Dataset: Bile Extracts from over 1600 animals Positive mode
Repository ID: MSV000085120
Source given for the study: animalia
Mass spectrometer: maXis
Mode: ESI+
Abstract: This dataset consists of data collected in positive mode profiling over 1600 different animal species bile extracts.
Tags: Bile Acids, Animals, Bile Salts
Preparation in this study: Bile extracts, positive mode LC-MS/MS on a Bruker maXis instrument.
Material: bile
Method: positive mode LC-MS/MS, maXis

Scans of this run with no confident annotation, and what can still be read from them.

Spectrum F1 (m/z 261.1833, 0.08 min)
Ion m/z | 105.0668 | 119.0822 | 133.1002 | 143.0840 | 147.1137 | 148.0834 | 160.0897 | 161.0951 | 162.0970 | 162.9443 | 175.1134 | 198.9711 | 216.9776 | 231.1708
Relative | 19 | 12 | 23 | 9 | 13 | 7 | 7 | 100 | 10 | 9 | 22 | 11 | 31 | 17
Tentative composition C17H25O2+. This scan alone may not settle the call.

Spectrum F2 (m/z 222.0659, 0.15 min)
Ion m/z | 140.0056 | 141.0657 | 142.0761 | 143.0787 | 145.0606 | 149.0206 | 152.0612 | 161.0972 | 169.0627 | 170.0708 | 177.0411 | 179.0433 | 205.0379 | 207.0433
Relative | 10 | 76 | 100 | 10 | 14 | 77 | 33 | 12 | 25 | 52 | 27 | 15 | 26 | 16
Composition C12H13ClNO+; not identified further. This scan alone may not settle the call.

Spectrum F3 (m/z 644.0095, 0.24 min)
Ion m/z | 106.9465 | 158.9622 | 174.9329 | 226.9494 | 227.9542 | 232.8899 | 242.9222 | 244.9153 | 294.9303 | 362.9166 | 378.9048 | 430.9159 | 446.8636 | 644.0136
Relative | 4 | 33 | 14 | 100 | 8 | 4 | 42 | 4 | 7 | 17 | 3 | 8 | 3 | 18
Reads as inorganic or metal-containing ion. Estimated probability 0.80.

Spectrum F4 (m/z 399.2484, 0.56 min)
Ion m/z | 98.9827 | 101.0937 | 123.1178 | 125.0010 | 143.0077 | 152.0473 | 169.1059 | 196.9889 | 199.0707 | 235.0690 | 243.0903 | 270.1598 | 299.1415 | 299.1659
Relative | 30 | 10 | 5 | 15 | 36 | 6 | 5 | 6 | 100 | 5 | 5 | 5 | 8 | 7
[M+H]+ of C18H39O7P; probably Tri(butoxyethyl)phosphate, CCCCOCCOP(=O)(OCCOCCCC)OCCOCCCC or a near isomer. Likely class: Organic phosphoric acids and derivatives. Estimated probability 0.75.
Ranked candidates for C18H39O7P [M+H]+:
Tri(butoxyethyl)phosphate, CCCCOCCOP(=O)(OCCOCCCC)OCCOCCCC 37%
other 63%
Peak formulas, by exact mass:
m/z 98.9827 H4O4P+
m/z 199.0707 C6H16O5P+

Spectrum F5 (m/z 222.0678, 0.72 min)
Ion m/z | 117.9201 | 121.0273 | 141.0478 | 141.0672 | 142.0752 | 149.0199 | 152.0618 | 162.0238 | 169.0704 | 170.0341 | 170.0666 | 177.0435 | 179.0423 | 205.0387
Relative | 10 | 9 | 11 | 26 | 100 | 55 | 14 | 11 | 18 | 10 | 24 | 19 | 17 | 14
Composition C12H13ClNO+; not identified further. This scan alone may not settle the call. Much of the strong signal is not assigned to this ion.

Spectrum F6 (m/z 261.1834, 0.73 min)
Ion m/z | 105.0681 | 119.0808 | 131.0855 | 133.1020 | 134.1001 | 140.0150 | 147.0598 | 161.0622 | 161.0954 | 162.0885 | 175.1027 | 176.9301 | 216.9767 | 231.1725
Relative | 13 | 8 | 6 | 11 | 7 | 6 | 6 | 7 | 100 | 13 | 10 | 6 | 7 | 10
Tentative composition C17H25O2+. Estimated probability 0.87.
Peak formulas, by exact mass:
m/z 131.0855 C10H11+ (loss of C7H14O2)
m/z 161.0954 C11H13O+ (loss of C6H12O)
m/z 231.1725 C16H23O+ (loss of CH2O)

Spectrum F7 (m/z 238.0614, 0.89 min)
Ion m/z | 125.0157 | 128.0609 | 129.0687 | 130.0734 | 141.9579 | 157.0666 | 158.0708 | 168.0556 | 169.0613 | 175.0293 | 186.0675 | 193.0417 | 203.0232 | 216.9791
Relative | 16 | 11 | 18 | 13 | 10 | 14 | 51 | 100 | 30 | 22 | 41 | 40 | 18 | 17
Precursor loses H2O + NH3 to 203.0232. Formula candidates: C12H13ClNO2+ (score 0.52, explains 44%). Top candidate: [M+H]+ of C12H12ClNO2. If C12H13ClNO2+: assigned ions: 175.0293 C11H8Cl+, 168.0556 C9H11ClN+, 129.0687 C10H9+.

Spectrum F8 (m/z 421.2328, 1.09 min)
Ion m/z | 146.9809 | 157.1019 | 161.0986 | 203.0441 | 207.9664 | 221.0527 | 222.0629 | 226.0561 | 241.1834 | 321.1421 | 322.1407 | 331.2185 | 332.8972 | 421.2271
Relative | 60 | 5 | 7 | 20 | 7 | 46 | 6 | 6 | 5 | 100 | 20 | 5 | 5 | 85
[M+Na]+ of C18H39O7P; best candidate, uncertain: Tri(butoxyethyl)phosphate, CCCCOCCOP(=O)(OCCOCCCC)OCCOCCCC. Likely class: Organic phosphoric acids and derivatives. This scan alone may not settle the call. Estimated probability 0.54.
Ranked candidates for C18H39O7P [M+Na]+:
Tri(butoxyethyl)phosphate, CCCCOCCOP(=O)(OCCOCCCC)OCCOCCCC 59%
other 41%
Peak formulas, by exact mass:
m/z 146.9809 C2H5NaO4P+
m/z 221.0527 C6H15NaO5P+
m/z 321.1421 C12H27NaO6P+ (loss of C6H12O)
m/z 421.2271 C18H39NaO7P+ precursor

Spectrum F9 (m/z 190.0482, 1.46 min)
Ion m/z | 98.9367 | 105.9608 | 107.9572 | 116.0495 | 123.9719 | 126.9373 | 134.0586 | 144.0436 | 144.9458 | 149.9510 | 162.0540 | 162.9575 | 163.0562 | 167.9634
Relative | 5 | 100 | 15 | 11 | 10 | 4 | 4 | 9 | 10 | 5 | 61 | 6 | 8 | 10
Composition C10H8NO3+; not identified further. This scan alone may not settle the call. Much of the strong signal is not assigned to this ion.

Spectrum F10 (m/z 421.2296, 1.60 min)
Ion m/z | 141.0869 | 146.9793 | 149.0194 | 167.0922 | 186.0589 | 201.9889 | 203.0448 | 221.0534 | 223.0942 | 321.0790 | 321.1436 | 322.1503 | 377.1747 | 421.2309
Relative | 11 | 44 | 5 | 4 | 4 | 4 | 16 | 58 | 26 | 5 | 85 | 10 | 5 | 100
[M+Na]+ of C18H39O7P; best candidate, uncertain: Tri(butoxyethyl)phosphate, CCCCOCCOP(=O)(OCCOCCCC)OCCOCCCC.

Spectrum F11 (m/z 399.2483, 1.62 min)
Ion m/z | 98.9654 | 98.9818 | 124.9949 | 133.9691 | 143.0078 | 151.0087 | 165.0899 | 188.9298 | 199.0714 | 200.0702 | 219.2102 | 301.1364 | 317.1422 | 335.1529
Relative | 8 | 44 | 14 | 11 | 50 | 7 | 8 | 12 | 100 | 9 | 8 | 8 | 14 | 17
[M+H]+ of C18H39O7P; best candidate, uncertain: Tri(butoxyethyl)phosphate, CCCCOCCOP(=O)(OCCOCCCC)OCCOCCCC. Much of the strong signal is not assigned to this ion.

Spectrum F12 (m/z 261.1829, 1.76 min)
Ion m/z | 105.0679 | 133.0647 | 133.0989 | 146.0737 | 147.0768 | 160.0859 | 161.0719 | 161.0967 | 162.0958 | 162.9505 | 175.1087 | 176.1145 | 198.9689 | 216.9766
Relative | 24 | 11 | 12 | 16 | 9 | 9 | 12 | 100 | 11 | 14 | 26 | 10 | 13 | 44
Tentative composition C17H25O2+. This scan alone may not settle the call. Much of the strong signal is not assigned to this ion.

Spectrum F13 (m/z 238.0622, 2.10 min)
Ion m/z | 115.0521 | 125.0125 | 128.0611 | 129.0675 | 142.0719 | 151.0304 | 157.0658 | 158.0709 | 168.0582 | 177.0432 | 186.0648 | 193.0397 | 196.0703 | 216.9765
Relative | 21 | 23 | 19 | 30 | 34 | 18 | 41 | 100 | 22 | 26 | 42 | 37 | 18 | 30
Tentative composition C12H13ClNO2+.

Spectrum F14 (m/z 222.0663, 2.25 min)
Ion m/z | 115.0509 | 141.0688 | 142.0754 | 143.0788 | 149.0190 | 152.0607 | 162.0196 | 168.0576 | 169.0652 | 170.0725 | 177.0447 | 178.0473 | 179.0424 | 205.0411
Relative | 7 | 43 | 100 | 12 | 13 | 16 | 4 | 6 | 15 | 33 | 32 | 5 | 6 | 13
Composition C12H13ClNO+; not identified further. This scan alone may not settle the call.

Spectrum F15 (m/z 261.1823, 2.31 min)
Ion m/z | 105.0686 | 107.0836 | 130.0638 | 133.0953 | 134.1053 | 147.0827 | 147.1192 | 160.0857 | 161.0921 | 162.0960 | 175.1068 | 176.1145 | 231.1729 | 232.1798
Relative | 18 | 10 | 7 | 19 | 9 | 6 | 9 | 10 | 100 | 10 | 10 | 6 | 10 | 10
Tentative composition C17H25O2+. This scan alone may not settle the call. Much of the strong signal is not assigned to this ion.

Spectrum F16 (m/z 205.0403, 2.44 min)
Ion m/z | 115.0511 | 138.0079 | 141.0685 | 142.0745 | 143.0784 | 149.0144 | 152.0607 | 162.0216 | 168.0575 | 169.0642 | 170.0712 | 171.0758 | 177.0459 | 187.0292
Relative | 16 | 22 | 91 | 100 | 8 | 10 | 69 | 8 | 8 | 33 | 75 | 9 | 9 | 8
Composition C12H10ClO+; not identified further. Estimated probability 0.99.
Ranked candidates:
Clc1ccccc1C=Cc1ccco1 as [M+H]+ (in silico) 13%
1-(7-chloro-1-benzofuran-2-yl)but-3-en-1-ol, C=CCC(O)c1cc2cccc(Cl)c2o1 as [M+H-H2O]+ 9%
2-[(E)-2-(4-chlorophenyl)ethenyl]furan, Clc1ccc(C=Cc2ccco2)cc1 as [M+H]+ 8%
(7-chloro-1-benzofuran-2-yl)-cyclopropylmethanol, OC(c1cc2cccc(Cl)c2o1)C1CC1 as [M+H-H2O]+ 7%
other 63%
Peak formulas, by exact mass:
m/z 141.0685 C11H9+ (loss of CHClO)
m/z 149.0144 C9H6Cl+ (loss of C3H4O)
m/z 152.0607 C12H8+•
m/z 169.0642 C12H9O+ (loss of HCl)
m/z 170.0712 C12H10O+•
m/z 177.0459 C11H10Cl+ (loss of CO)
m/z 187.0292 C12H8Cl+ (loss of H2O)

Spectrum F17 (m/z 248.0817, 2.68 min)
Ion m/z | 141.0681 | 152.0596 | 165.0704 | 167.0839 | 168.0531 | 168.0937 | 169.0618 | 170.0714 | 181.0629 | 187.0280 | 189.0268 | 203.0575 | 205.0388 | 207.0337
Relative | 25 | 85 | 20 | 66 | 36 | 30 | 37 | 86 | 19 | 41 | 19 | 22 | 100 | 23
By mass alone: 141.0681 C11H9+.

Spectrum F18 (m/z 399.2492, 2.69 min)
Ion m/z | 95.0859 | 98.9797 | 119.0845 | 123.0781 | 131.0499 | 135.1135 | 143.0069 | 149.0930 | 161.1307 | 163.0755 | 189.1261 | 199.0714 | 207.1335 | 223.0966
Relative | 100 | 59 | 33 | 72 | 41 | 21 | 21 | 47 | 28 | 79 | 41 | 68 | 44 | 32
Tentative composition C23H36NaO4+.

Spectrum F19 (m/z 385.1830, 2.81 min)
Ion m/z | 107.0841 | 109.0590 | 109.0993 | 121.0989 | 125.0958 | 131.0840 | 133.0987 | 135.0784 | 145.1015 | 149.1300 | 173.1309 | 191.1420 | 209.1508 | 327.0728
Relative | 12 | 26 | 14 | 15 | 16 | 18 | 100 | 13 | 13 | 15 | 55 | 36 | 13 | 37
C19H29O8+; most likely C19H28O8 as [M+H]+. No structure assigned. Much of the strong signal is not assigned to this ion.

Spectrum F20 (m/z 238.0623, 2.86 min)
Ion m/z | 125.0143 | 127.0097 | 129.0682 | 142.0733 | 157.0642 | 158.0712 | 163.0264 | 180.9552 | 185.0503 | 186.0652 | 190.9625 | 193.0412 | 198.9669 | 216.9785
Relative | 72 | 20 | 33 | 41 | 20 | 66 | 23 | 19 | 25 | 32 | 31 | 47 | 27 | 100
Tentative composition C12H13ClNO2+. Much of the strong signal is not assigned to this ion.

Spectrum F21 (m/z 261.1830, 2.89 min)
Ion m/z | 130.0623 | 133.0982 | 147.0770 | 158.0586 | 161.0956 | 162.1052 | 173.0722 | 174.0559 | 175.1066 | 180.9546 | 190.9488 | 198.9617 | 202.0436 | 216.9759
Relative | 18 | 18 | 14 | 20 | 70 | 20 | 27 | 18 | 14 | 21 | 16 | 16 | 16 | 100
No annotation.

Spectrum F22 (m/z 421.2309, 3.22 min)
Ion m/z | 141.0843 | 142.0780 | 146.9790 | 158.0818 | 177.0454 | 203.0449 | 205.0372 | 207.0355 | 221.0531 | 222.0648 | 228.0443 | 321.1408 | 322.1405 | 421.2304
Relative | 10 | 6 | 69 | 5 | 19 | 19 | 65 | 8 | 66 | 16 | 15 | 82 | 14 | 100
[M+Na]+ of C18H39O7P; best candidate, uncertain: Tri(butoxyethyl)phosphate, CCCCOCCOP(=O)(OCCOCCCC)OCCOCCCC. Likely class: Organic phosphoric acids and derivatives. Estimated probability 0.56.
Ranked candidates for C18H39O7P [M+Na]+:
Tri(butoxyethyl)phosphate, CCCCOCCOP(=O)(OCCOCCCC)OCCOCCCC 59%
other 41%
Peak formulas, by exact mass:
m/z 221.0531 C6H15NaO5P+
m/z 321.1408 C12H27NaO6P+ (loss of C6H12O)
m/z 421.2304 C18H39NaO7P+ precursor

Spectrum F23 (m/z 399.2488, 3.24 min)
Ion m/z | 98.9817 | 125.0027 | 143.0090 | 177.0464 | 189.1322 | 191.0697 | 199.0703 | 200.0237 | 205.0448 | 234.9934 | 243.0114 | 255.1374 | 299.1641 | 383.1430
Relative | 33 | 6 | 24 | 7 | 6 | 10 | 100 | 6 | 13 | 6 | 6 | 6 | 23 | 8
Tentative composition C18H40O7P+. Much of the strong signal is not assigned to this ion.

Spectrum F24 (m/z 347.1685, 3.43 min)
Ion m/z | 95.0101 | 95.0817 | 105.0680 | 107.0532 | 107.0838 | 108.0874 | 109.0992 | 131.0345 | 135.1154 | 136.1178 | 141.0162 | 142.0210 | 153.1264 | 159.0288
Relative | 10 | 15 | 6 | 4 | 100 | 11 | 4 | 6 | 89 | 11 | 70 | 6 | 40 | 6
Tentative composition C16H27O8+. Another ion of the same compound would help confirm this. Much of the strong signal is not assigned to this ion.

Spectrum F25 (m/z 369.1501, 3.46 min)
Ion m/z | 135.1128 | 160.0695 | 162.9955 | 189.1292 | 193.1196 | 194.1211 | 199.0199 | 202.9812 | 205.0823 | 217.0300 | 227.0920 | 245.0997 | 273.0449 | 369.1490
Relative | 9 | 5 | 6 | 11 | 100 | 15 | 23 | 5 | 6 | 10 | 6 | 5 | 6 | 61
C16H26NaO8+; most likely C16H26O8 as [M+Na]+. No structure assigned.

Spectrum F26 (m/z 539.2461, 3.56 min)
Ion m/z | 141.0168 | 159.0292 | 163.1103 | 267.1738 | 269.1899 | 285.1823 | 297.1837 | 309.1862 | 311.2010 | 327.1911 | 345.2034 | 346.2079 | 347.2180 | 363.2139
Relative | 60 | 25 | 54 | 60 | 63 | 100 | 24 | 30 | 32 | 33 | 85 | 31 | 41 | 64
C27H39O11+; most likely C27H38O11 as [M+H]+. No structure assigned. Estimated probability 0.85.
Ranked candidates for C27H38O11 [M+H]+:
cortisol 21-glucuronide, CC12CCC(=O)C=C1CCC1C2C(O)CC2(C)C1CCC2(O)C(=O)COC1OC(C(=O)O)C(O)C(O)C1O 26%
CC12CCC(=O)C=C1CCC1C2C(O)CC2(C)C1CCC2(O)C(=O)COC(=O)C1OC(O)C(O)C(O)C1O 4%
other 70%
Peak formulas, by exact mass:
m/z 141.0168 C6H5O4+
m/z 163.1103 C11H15O+
m/z 267.1738 C19H23O+
m/z 285.1823 C19H25O2+
m/z 297.1837 C20H25O2+
m/z 345.2034 C21H29O4+ (loss of C6H10O7)
m/z 347.2180 C21H31O4+ (loss of C6H8O7)
m/z 363.2139 C21H31O5+ (loss of C6H8O6)

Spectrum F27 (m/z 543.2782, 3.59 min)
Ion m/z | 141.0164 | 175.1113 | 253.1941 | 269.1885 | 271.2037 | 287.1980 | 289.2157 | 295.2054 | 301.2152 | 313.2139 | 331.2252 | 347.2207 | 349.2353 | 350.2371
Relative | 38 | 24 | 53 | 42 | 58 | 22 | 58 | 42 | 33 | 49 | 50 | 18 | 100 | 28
Tentative composition C27H43O11+. Estimated probability 0.58.
Peak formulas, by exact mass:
m/z 141.0164 C6H5O4+
m/z 175.1113 C12H15O+
m/z 253.1941 C19H25+
m/z 269.1885 C19H25O+
m/z 271.2037 C19H27O+
m/z 287.1980 C19H27O2+
m/z 289.2157 C19H29O2+
m/z 301.2152 C20H29O2+
m/z 313.2139 C21H29O2+
m/z 331.2252 C21H31O3+
m/z 347.2207 C21H31O4+ (loss of C6H12O7)
m/z 349.2353 C21H33O4+ (loss of C6H10O7)

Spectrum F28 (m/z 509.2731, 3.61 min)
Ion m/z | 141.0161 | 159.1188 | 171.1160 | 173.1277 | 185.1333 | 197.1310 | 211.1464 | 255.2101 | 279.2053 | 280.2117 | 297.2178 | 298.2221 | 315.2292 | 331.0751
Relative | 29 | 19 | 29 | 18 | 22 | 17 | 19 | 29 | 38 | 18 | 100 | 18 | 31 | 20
Tentative composition C27H41O9+. Another ion of the same compound would help confirm this. Estimated probability 0.71.
Peak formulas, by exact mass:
m/z 171.1160 C13H15+
m/z 197.1310 C15H17+
m/z 211.1464 C16H19+
m/z 255.2101 C19H27+
m/z 297.2178 C21H29O+
m/z 315.2292 C21H31O2+ (loss of C6H10O7)

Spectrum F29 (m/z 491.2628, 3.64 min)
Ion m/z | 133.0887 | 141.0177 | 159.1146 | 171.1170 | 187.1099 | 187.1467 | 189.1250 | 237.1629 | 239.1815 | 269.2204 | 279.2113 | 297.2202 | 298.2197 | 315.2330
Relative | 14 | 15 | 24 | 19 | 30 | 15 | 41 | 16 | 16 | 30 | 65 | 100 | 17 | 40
Tentative composition C27H39O8+. This scan alone may not settle the call.
